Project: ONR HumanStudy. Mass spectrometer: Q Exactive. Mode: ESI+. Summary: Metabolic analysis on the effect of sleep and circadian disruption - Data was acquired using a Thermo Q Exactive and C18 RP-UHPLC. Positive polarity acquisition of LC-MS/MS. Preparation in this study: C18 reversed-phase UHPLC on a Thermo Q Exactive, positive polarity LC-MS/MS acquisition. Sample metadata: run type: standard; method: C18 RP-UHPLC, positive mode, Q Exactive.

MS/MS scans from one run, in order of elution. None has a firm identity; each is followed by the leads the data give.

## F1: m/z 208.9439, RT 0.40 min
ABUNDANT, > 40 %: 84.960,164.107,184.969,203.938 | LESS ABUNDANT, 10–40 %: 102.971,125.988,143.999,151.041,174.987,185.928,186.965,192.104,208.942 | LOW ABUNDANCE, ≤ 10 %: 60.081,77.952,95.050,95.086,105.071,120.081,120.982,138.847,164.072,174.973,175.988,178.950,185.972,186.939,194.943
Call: Likely inorganic or metal-containing ion.

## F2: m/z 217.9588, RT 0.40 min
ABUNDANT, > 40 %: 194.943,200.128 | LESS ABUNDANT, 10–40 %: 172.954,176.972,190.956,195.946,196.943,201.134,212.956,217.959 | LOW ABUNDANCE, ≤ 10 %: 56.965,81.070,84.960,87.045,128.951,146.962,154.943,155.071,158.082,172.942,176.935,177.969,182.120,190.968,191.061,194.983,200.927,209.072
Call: Likely inorganic or metal-containing ion.

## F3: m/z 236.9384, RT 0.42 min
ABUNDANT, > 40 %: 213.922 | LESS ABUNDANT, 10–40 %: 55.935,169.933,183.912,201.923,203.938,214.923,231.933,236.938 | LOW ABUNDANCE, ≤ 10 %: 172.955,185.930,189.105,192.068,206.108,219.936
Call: Likely inorganic or metal-containing ion.

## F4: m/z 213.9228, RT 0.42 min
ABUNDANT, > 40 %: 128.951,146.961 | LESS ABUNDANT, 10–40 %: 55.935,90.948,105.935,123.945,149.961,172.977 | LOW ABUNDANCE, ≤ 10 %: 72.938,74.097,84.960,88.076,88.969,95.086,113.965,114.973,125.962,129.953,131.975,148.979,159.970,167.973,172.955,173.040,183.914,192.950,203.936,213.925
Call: Likely inorganic or metal-containing ion.

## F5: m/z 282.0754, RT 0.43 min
ABUNDANT, > 40 %: 238.086 [C15H12NO2+ loss of CO2],282.075 [C16H12NO4+ (precursor)] | LESS ABUNDANT, 10–40 %: 239.089 | LOW ABUNDANCE, ≤ 10 %: 182.059,210.055 [C13H8NO2+ loss of C3H4O2],210.091 [C14H12NO+ loss of C2O3]
Call: Likely formula C16H11NO4 ([M+H]+, ion C16H12NO4+).

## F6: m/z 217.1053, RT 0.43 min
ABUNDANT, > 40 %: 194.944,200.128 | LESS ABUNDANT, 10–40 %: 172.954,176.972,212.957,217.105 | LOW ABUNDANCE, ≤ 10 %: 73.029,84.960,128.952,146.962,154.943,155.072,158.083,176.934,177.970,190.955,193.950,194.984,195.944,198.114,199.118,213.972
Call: Likely inorganic or metal-containing ion. This scan alone may not settle the call.

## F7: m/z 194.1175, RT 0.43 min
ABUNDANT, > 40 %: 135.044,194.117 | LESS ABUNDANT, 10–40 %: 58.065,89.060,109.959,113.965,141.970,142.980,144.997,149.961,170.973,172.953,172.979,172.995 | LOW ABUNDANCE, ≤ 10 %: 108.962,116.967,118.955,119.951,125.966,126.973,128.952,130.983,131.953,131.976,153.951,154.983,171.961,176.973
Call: Likely formula C11H15NO2 ([M+H]+, ion C11H16NO2+). Some main peaks are unassigned, so the spectrum may be mixed.

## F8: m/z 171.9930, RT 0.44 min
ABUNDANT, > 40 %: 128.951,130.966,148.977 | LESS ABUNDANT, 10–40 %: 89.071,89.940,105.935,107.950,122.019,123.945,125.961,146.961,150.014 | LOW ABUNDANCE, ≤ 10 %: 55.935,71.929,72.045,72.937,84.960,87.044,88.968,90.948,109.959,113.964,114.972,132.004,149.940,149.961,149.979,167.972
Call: Likely inorganic or metal-containing ion.

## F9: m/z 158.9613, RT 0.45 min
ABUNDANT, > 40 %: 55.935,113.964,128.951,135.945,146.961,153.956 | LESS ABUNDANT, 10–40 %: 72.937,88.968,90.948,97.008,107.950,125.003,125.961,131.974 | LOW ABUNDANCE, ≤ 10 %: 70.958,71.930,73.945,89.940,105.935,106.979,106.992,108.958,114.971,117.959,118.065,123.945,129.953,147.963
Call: Likely inorganic or metal-containing ion.

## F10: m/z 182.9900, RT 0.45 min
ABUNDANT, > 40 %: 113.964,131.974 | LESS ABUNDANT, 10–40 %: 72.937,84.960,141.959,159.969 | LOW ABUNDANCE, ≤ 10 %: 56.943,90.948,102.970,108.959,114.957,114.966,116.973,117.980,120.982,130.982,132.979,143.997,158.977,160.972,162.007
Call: Likely inorganic or metal-containing ion.

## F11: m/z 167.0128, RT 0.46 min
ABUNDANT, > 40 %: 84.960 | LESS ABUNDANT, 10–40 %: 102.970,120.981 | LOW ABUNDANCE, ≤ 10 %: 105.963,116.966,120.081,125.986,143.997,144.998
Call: Likely inorganic or metal-containing ion.

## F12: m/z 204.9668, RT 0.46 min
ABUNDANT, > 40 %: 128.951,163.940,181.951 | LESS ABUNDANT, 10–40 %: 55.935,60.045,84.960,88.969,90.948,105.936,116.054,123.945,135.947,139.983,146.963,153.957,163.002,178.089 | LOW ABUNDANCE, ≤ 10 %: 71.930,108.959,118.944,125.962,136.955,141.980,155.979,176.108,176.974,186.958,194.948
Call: Likely inorganic or metal-containing ion.

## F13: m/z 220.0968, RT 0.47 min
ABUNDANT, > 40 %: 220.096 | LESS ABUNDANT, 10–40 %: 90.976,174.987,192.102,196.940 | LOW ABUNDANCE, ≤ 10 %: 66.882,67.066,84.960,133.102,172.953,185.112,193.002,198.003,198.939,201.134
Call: Ion formula probably C12H14NO3+. Another ion of the same compound would help confirm this.

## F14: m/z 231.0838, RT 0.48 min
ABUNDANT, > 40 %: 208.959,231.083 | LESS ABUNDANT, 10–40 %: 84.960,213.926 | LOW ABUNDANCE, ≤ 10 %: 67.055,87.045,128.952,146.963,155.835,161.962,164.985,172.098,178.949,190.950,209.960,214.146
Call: Likely inorganic or metal-containing ion. This scan alone may not settle the call.

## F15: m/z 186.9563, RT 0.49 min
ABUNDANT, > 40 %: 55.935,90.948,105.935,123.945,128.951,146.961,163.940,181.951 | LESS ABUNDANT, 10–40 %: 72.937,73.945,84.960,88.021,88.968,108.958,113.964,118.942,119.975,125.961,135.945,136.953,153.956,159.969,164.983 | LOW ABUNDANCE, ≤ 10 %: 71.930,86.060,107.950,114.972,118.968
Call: Likely inorganic or metal-containing ion.
